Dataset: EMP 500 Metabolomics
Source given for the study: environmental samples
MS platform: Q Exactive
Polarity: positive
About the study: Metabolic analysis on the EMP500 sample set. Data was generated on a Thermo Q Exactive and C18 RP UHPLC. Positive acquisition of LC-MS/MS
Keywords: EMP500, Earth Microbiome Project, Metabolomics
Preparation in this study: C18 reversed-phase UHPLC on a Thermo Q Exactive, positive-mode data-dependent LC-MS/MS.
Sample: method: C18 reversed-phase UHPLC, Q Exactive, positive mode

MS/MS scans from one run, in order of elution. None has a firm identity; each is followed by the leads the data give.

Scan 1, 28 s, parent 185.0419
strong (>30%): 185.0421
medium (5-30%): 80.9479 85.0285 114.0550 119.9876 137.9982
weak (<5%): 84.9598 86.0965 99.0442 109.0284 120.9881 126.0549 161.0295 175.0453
Low-mass fragments fit 99.0442 C5H7O2+, 85.0285 C4H5O2+.

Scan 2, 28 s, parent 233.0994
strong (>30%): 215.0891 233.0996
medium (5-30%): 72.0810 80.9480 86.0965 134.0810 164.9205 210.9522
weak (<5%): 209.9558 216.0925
Best ion formula, uncertain: C8H18NaO6+. Confidence 0.61.
Peaks:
- 215.0891 C8H16NaO5+ (loss of H2O)
- 233.0996 C8H18NaO6+ precursor

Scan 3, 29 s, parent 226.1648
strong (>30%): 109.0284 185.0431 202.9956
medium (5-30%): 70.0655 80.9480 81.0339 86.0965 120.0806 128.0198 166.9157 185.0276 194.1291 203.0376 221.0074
Ion formula C9H24NO5+; adduct and structure open. A better scan would help confirm this.

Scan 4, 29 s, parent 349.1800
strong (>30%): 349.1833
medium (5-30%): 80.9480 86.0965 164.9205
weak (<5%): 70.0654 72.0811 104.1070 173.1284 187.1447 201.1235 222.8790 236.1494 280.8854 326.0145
Low-mass fragments fit 173.1284 C8H17N2O2+, 104.1070 C5H14NO+, 86.0965 C5H12N+, 72.0811 C4H10N+, 70.0654 C4H8N+.

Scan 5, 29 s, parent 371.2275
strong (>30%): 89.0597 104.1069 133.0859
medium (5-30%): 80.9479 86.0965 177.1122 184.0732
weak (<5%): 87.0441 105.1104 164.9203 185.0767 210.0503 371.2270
[M+H]+ of C16H34O9, probably Octaethylene glycol, OCCOCCOCCOCCOCCOCCOCCOCCO. A better scan would help confirm this. Confidence 0.82.
Peaks:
- 87.0441 C4H7O2+
- 89.0597 C4H9O2+
- 177.1122 C8H17O4+ (loss of C8H18O5)
- 184.0732 C9H12O4+•
- 371.2270 C16H35O9+ precursor
Ranked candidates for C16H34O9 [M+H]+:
- Octaethylene glycol, OCCOCCOCCOCCOCCOCCOCCOCCO: 0.82
- something else: 0.18

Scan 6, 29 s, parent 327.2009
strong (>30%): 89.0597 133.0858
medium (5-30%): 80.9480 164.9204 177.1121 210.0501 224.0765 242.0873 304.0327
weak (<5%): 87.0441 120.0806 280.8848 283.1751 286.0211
C14H30O8, seen as [M+H]+; assigned to heptaethylene glycol, OCCOCCOCCOCCOCCOCCOCCO. A better scan would help confirm this. Confidence 0.92.
Peaks:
- 87.0441 C4H7O2+
- 89.0597 C4H9O2+
- 177.1121 C8H17O4+ (loss of C6H14O4)
- 283.1751 C12H27O7+ (loss of C2H4O)
Ranked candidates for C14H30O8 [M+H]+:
- heptaethylene glycol, OCCOCCOCCOCCOCCOCCOCCO: 0.92
- something else: 0.08

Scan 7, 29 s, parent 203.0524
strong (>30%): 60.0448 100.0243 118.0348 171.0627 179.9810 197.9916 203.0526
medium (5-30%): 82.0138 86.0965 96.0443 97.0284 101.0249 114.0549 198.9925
Low-mass fragments fit 96.0443 C5H6NO+, 60.0448 C2H6NO+.

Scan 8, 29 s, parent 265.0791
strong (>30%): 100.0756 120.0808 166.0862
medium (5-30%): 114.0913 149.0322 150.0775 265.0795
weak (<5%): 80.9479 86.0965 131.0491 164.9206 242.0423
[M+Na]+ of C10H14N2O5, probably Thymidine, Cc1cn(C2CC(O)C(CO)O2)c(=O)[nH]c1=O. Likely class: Pyrimidine nucleosides. Confidence 0.79.
Peaks:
- 86.0965 C5H12N+ (loss of C5H2NNaO5)
- 100.0756 C5H10NO+ (loss of C5H4NNaO4)
- 114.0913 C6H12NO+ (loss of C4H2NNaO4)
- 120.0808 C8H10N+ (loss of C2H4NNaO5)
- 149.0322 C5H6N2NaO2+ (loss of C5H8O3)
- 166.0862 C9H12NO2+ (loss of CH2NNaO3)
- 265.0795 C10H14N2NaO5+ precursor
Ranked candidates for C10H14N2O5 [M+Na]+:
- Thymidine, Cc1cn(C2CC(O)C(CO)O2)c(=O)[nH]c1=O: 0.79
- something else: 0.21

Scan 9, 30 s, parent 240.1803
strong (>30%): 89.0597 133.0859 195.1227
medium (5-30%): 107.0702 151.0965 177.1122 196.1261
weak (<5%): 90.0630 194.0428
[M+NH4]+ of C10H22O5, probably 3,6,9,12-Tetraoxatetradecan-1-ol, CCOCCOCCOCCOCCO. Likely class: Organooxygen compounds. Confidence 0.73.
Peaks:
- 89.0597 C4H9O2+ (loss of C6H17NO3)
- 107.0702 C4H11O3+ (loss of C6H15NO2)
- 151.0965 C6H15O4+ (loss of C4H11NO)
- 177.1122 C8H17O4+ (loss of C2H9NO)
- 195.1227 C8H19O5+ (loss of C2H7N)
Ranked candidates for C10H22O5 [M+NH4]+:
- 3,6,9,12-Tetraoxatetradecan-1-ol, CCOCCOCCOCCOCCO: 0.73
- something else: 0.27

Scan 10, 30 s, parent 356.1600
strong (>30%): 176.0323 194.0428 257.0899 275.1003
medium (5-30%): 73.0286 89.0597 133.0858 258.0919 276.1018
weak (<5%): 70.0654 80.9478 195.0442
Low-mass fragments fit 89.0597 C4H9O2+, 73.0286 C3H5O2+.

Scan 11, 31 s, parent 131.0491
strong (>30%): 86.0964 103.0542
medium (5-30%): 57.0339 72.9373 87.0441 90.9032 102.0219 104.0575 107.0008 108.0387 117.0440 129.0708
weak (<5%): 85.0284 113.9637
Neutral losses: CO to 103.0542. Low-mass fragments fit 103.0542 C8H7+, 57.0339 C3H5O+.

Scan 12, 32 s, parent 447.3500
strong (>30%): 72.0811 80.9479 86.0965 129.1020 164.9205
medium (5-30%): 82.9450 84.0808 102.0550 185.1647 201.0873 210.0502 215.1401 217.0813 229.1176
Low-mass fragments fit 129.1020 C6H13N2O+, 102.0550 C4H8NO2+, 86.0965 C5H12N+, 84.0808 C5H10N+, 72.0811 C4H10N+.

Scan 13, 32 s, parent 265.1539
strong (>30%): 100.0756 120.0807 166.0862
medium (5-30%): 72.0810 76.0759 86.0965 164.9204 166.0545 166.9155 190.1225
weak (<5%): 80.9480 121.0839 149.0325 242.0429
[M+H]+ of C14H20N2O3; a weak lead is 2-(5-aminopentanoylamino)-3-phenylpropanoic acid, NCCCCC(=O)NC(Cc1ccccc1)C(=O)O or something close to it. Likely class: Carboxylic acids and derivatives. Confidence 0.51.
Peaks:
- 72.0810 C4H10N+ (loss of C10H11NO3)
- 76.0759 C3H10NO+ (loss of C11H11NO2)
- 86.0965 C5H12N+ (loss of C9H9NO3)
- 100.0756 C5H10NO+ (loss of C9H11NO2)
- 120.0807 C8H10N+ (loss of C6H11NO3)
- 166.0862 C9H12NO2+ (loss of C5H9NO)
- 190.1225 C12H16NO+ (loss of C2H5NO2)
Ranked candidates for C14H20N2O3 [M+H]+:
- 2-(5-aminopentanoylamino)-3-phenylpropanoic acid, NCCCCC(=O)NC(Cc1ccccc1)C(=O)O: 0.24
- 2-(4-aminopentanoylamino)-3-phenylpropanoic acid, CC(N)CCC(=O)NC(Cc1ccccc1)C(=O)O: 0.11
- 2-[(4-amino-2-methylbutanoyl)amino]-3-phenylpropanoic acid, CC(CCN)C(=O)NC(Cc1ccccc1)C(=O)O: 0.04
- something else: 0.61

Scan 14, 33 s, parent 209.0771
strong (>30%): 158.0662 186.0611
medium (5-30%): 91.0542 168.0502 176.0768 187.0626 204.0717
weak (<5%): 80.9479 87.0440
Best ion formula, uncertain: C6H13N2O6+. This ion alone may not settle the call. Much of the strong signal is not assigned to this ion.

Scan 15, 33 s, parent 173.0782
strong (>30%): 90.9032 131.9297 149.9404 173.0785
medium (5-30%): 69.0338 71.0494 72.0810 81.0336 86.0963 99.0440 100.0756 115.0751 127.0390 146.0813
Low-mass fragments fit 127.0390 C6H7O3+, 100.0756 C5H10NO+, 99.0440 C5H7O2+.

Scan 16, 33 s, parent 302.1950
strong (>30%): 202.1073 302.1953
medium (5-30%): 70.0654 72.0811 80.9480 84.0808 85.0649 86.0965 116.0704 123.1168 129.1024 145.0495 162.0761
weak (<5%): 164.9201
[M+H]+ of C15H27NO5; best candidate, uncertain: CC1(C)CC(O)CC(C)(C)N1CCOC(=O)CCC(=O)O. Confidence 0.67.
Peaks:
- 70.0654 C4H8N+
- 72.0811 C4H10N+
- 84.0808 C5H10N+
- 85.0649 C5H9O+
- 86.0965 C5H12N+
- 116.0704 C5H10NO2+ (loss of C10H18O3)
- 123.1168 C9H15+ (loss of C6H13NO5)
- 145.0495 C6H9O4+ (loss of C9H19NO)
- 162.0761 C6H12NO4+ (loss of C9H16O)
- 202.1073 C9H16NO4+ (loss of C6H12O)
- 302.1953 C15H28NO5+ precursor
Ranked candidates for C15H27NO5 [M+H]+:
- CC1(C)CC(O)CC(C)(C)N1CCOC(=O)CCC(=O)O: 0.67
- something else: 0.33

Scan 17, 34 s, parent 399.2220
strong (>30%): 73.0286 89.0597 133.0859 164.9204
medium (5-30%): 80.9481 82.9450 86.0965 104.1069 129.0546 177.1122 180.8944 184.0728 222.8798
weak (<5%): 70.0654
Likely formula C17H34O10 ([M+H]+, ion C17H35O10+). Confidence 0.89.
Peaks:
- 73.0286 C3H5O2+
- 89.0597 C4H9O2+
- 129.0546 C6H9O3+
- 177.1122 C8H17O4+
Ranked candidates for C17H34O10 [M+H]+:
- O=COCCOCCOCCOCCOCCOCCOCCOCCO (in silico): 0.17
- O=C(O)CCOCCOCCOCCOCCOCCOCCOCCO: 0.15
- something else: 0.68

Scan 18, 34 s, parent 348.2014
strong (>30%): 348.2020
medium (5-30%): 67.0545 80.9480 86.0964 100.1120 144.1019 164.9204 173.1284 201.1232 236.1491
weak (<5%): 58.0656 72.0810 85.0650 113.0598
Low-mass fragments fit 173.1284 C8H17N2O2+, 144.1019 C7H14NO2+, 113.0598 C6H9O2+, 100.1120 C6H14N+, 86.0964 C5H12N+, 85.0650 C5H9O+, 72.0810 C4H10N+, 67.0545 C5H7+, 58.0656 C3H8N+.

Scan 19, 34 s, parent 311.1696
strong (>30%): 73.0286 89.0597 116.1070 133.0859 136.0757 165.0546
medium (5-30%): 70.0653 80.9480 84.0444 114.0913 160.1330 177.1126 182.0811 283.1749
Likely formula C13H26O8 ([M+H]+, ion C13H27O8+). Confidence 0.89.
Peaks:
- 73.0286 C3H5O2+
- 89.0597 C4H9O2+
- 165.0546 C9H9O3+ (loss of C4H18O5)
- 177.1126 C8H17O4+ (loss of C5H10O4)
- 283.1749 C12H27O7+ (loss of CO)
Ranked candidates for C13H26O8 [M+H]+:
- O=COCCOCCOCCOCCOCCOCCO: 0.54
- O=C(O)CCOCCOCCOCCOCCOCCO: 0.05
- something else: 0.41

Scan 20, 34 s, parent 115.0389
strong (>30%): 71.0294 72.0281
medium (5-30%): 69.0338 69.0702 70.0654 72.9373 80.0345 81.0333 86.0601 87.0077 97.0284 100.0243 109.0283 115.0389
Neutral losses: C2H4 to 87.0077, CH2O2 to 69.0338. Low-mass fragments fit 97.0284 C5H5O2+, 87.0077 C3H3O3+, 81.0333 C5H5O+, 69.0338 C4H5O+.

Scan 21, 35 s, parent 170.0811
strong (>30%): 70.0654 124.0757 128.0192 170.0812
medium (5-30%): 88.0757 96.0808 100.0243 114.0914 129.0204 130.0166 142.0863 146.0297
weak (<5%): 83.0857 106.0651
Likely formula C8H11NO3 ([M+H]+, ion C8H12NO3+). Confidence 0.83.
Peaks:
- 70.0654 C4H8N+ (loss of C4H4O3)
- 83.0857 C6H11+ (loss of C2HNO3)
- 88.0757 C4H10NO+ (loss of C4H2O2)
- 96.0808 C6H10N+ (loss of C2H2O3)
- 106.0651 C7H8N+ (loss of CH2O2 + H2O)
- 114.0914 C6H12NO+ (loss of C2O2)
- 124.0757 C7H10NO+ (loss of CH2O2)
- 142.0863 C7H12NO2+ (loss of CO)
- 170.0812 C8H12NO3+ precursor

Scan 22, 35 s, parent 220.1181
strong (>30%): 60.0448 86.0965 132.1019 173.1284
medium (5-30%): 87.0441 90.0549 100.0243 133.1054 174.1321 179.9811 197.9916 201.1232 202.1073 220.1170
[M+H]+ of C9H17NO5; best candidate, uncertain: pantothenic acid, CC(C)(CO)C(O)C(=O)NCCC(=O)O. Confidence 0.57.
Peaks:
- 60.0448 C2H6NO+ (loss of C7H12O4)
- 86.0965 C5H12N+ (loss of C4H6O5)
- 87.0441 C4H7O2+ (loss of C5H11NO3)
- 90.0549 C3H8NO2+ (loss of C6H10O3)
- 132.1019 C6H14NO2+ (loss of C3H4O3)
- 202.1073 C9H16NO4+ (loss of H2O)
- 220.1170 C9H18NO5+ precursor
Ranked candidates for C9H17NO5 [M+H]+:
- pantothenic acid, CC(C)(CO)C(O)C(=O)NCCC(=O)O: 0.57
- something else: 0.43

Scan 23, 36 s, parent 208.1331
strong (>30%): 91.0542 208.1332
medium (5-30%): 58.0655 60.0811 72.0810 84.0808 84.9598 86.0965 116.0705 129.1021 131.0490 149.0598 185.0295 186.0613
Likely formula C12H18NO2 ([M]+, ion C12H18NO2+). Confidence 0.71.
Peaks:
- 58.0655 C3H8N+ (loss of C9H10O2)
- 60.0811 C3H10N+ (loss of C9H8O2)
- 72.0810 C4H10N+ (loss of C8H8O2)
- 84.0808 C5H10N+ (loss of C7H8O2)
- 86.0965 C5H12N+ (loss of C7H6O2)
- 91.0542 C7H7+ (loss of C5H11NO2)
- 116.0705 C5H10NO2+ (loss of C7H8)
- 131.0490 C9H7O+ (loss of C3H11NO)
- 149.0598 C9H9O2+ (loss of C3H9N)
- 208.1332 C12H18NO2+ precursor
Ranked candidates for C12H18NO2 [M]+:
- CC(=O)OC[N+](C)(C)Cc1ccccc1 (in silico): 0.18
- something else: 0.82

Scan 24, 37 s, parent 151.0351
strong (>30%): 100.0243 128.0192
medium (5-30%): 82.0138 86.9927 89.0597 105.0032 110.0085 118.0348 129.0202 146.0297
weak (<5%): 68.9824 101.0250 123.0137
Probably not a sample metabolite as such: magnesium adduct ion, MgC5H7N2O2+. Confidence 0.79.

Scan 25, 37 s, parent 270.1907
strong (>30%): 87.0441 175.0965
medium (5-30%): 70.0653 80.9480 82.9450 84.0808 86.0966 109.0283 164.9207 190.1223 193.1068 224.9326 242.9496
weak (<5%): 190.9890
Likely formula C11H24O6 ([M+NH4]+, ion C11H28NO6+). A better scan would help confirm this. Confidence 0.72.
Peaks:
- 87.0441 C4H7O2+ (loss of C7H21NO4)
- 109.0283 C6H5O2+ (loss of C5H23NO4)
- 175.0965 C8H15O4+ (loss of C3H13NO2)
- 193.1068 C8H17O5+ (loss of C3H11NO)

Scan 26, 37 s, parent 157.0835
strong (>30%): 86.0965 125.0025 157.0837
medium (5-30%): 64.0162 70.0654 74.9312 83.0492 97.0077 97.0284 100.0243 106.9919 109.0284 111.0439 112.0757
Low-mass fragments fit 112.0757 C6H10NO+, 111.0439 C6H7O2+, 97.0284 C5H5O2+, 83.0492 C5H7O+.

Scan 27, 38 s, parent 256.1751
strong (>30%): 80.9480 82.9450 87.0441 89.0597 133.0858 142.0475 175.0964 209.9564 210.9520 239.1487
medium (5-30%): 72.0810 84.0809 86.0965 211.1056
Ion formula C10H26NO6+; adduct and structure open. Likely class: Organooxygen compounds. Confidence 0.96.
Peaks:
- 87.0441 C4H7O2+ (loss of C6H19NO4)
- 89.0597 C4H9O2+ (loss of C6H17NO4)
- 175.0964 C8H15O4+ (loss of C2H11NO2)
- 239.1487 C10H23O6+ (loss of NH3)

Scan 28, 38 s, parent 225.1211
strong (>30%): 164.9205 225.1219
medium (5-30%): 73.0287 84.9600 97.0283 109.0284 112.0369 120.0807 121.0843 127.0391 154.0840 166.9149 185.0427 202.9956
Ion formula C9H18N2NaO3+; adduct and structure open. This ion alone may not settle the call.

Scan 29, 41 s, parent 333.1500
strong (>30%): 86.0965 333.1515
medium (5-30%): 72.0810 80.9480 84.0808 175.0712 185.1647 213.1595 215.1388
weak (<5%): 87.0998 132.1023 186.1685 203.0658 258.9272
Low-mass fragments fit 132.1023 C6H14NO2+, 86.0965 C5H12N+, 84.0808 C5H10N+, 72.0810 C4H10N+.
